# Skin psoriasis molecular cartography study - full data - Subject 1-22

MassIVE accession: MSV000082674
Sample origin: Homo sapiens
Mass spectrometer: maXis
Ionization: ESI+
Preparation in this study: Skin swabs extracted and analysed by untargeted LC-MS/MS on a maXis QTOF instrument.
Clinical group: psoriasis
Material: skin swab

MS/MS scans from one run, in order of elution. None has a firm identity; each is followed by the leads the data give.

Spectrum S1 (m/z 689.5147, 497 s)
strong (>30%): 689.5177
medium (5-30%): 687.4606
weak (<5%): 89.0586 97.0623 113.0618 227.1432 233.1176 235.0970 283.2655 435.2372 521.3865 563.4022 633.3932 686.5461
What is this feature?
Best ion formula, uncertain: C36H74NaO10+. This ion alone may not settle the call.

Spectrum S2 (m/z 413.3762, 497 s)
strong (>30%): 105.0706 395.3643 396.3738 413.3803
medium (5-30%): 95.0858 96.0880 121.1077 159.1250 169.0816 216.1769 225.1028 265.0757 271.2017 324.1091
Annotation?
Best ion formula, uncertain: C29H49O+.

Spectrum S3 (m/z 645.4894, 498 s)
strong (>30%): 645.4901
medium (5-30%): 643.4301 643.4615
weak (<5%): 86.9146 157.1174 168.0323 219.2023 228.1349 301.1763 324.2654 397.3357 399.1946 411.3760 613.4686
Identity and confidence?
Best ion formula, uncertain: C34H70NaO9+. This ion alone may not settle the call.

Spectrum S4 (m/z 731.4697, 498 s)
strong (>30%): 249.1135 [C14H17O4+] 731.4687 [C40H68NaO10+ precursor]
medium (5-30%): 133.0887 189.1703 284.8472 297.3094 475.2335 [C24H36NaO8+] 504.3244 505.3509 543.3644 544.3630 [C29H52O9+•] 728.5714 729.4792 729.5673
Best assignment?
Best ion formula, uncertain: C40H68NaO10+. Confidence 0.51.

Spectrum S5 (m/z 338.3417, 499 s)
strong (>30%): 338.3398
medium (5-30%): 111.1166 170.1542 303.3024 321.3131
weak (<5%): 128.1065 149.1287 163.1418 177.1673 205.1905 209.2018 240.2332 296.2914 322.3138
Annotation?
Composition C22H44NO+; not identified further.

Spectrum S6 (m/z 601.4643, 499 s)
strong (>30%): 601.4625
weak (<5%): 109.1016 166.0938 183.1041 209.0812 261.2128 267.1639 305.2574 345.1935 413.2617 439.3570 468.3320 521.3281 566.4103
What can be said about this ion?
Best ion formula, uncertain: C32H66NaO8+. This ion alone may not settle the call.

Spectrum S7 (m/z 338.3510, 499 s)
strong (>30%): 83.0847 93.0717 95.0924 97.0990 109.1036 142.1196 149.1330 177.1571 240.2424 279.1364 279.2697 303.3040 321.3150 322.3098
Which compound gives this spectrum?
Small ions: 83.0847 C6H11+.

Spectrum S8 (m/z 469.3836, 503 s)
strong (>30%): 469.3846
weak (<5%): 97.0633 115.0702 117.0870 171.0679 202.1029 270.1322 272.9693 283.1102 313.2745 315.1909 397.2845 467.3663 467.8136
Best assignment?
Best ion formula, uncertain: C26H54NaO5+. This ion alone may not settle the call.

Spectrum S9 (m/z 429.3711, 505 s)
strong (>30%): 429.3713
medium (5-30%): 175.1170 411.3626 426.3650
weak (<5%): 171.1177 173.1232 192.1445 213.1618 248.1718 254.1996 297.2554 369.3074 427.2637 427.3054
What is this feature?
Precursor loses H2O to 411.3626. Small ions: 171.1177 C13H15+.

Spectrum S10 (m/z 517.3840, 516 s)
strong (>30%): 233.1152 [C14H17O3+] 517.3841 [C32H53O5+ precursor]
medium (5-30%): 234.1197 415.3210 [C27H43O3+] 483.3793 515.4030
weak (<5%): 119.0875 151.0652 180.1512 200.0925 211.1330 [C12H19O3+] 217.1152 259.1316 [C16H19O3+] 380.7688
What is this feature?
Best ion formula, uncertain: C32H53O5+. A better scan would help confirm this. Confidence 0.72.

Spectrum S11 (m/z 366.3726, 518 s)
strong (>30%): 284.2952 [C18H38NO+] 366.3701 [C24H48NO+ precursor]
medium (5-30%): 271.0795
weak (<5%): 149.0207 175.1280 336.8971 364.7871
What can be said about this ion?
Best ion formula, uncertain: C24H48NO+. Confidence 0.85.
Ranked candidates for C24H47NO [M+H]+: N-cyclohexyloctadecanamide, CCCCCCCCCCCCCCCCCC(=O)NC1CCCCC1 0.14; not listed 0.86

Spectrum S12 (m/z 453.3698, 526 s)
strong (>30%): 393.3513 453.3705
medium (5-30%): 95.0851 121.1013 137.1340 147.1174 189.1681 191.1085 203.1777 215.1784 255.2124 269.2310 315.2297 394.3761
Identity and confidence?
Best ion formula, uncertain: C31H49O2+.

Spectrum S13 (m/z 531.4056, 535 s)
strong (>30%): 105.0010 [C3H5O2S+] 273.1858 [C18H25O2+] 291.1987 [C15H31O3S+] 345.2081 [C18H33O4S+] 531.4052 [C30H59O5S+ precursor]
medium (5-30%): 97.0972 106.0013 111.1177 [C8H15+] 123.0113 [C3H7O3S+] 159.0140 346.2120 347.2292 363.2444
weak (<5%): 89.0051 [C3H5OS+]
Identity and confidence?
[M+H]+ of C30H58O5S; probably CCCCCCCCCCCCOC(=O)CCSCCC(=O)OCCCCCCC(O)CCCCC or a near isomer. Likely class: Carboxylic acids and derivatives. Confidence 0.75.
Ranked candidates for C30H58O5S [M+H]+: CCCCCCCCCCCCOC(=O)CCSCCC(=O)OCCCCCCC(O)CCCCC 0.43; Didodecyl 3,3'-sulphinylbispropionate, CCCCCCCCCCCCOC(=O)CC[S+]([O-])CCC(=O)OCCCCCCCCCCCC 0.20; CCCCCCCCCCCCOC(=O)CCSCC(O)C(=O)OCCCCCCCCCCCC 0.10; not listed 0.27

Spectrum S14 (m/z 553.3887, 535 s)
strong (>30%): 313.1791 553.3871 [C33H54NaO5+ precursor]
medium (5-30%): 314.1864 550.6256 551.6328
weak (<5%): 121.0993 167.0994 175.1302 223.0642 262.2560 263.1977 [C15H28NaO2+] 281.2621 384.1427 550.6581
Best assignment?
[M+Na]+ of C33H54O5; a weak lead is vitamin e succinate, Cc1c(C)c2c(c(C)c1OC(=O)CCC(=O)O)CCC(C)(CCCC(C)CCCC(C)CCCC(C)C)O2 or something close to it. Likely class: Prenol lipids. A better scan would help confirm this. Confidence 0.54.
Ranked candidates for C33H54O5 [M+Na]+: vitamin e succinate, Cc1c(C)c2c(c(C)c1OC(=O)CCC(=O)O)CCC(C)(CCCC(C)CCCC(C)CCCC(C)C)O2 0.54; not listed 0.46

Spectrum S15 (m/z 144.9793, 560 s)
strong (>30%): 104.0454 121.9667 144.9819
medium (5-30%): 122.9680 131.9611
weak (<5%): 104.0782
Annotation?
Reads as inorganic or metal-containing ion. Confidence 0.80.

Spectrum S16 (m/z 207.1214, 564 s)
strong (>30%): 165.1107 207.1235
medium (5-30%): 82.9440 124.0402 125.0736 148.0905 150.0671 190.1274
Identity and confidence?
Precursor loses C2H2O to 165.1107.

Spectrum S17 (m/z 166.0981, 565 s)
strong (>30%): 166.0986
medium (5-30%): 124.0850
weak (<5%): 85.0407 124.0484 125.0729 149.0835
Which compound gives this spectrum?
Best ion formula, uncertain: C8H12N3O+. A better scan would help confirm this.

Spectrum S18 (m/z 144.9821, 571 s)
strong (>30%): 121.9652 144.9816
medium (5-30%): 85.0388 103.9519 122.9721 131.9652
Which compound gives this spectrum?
Best ion formula, uncertain: C2H7ClO3P+. Some main peaks are unassigned, so the spectrum may be mixed.

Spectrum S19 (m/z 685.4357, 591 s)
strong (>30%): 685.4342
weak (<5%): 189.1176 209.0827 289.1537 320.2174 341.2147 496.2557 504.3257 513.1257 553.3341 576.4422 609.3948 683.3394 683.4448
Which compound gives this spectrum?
Composition C42H63NaO4P+; not identified further. This ion alone may not settle the call.

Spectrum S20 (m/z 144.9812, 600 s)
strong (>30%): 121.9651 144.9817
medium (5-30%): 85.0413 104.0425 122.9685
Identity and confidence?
Reads as inorganic or metal-containing ion. Confidence 0.80.
